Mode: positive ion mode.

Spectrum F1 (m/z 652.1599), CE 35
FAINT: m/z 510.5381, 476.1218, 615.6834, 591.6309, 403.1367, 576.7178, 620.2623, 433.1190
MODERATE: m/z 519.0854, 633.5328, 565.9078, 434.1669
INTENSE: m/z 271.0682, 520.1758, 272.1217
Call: Tentative composition C29H31O17+. What was isolated is the M+1 isotope of that ion. The spectrum may be mixed. Retention time: 5880 s.

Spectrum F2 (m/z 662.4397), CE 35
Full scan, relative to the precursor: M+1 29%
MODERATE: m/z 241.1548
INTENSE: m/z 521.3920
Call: Tentative composition C34H65NO9P+. Retention time: 5881 s.

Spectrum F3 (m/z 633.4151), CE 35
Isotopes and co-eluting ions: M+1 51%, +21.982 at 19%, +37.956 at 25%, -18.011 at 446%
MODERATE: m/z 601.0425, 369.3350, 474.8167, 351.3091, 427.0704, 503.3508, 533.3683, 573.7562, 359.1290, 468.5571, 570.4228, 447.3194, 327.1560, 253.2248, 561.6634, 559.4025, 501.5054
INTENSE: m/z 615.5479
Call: Tentative composition C40H57O6+. Much of the strong signal is not assigned to this ion. Retention time: 5947 s.

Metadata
Listed for the study as a whole: Petroselinum crispum, blank sample
MS platform: LTQ-FT (Thermo Fisher Scientific)
Run details: treatment: greenhouse grown, 34S labeled; organism: Petroselinum crispum; cultivar: Paramount
Project: LC-MS analysis of parsley
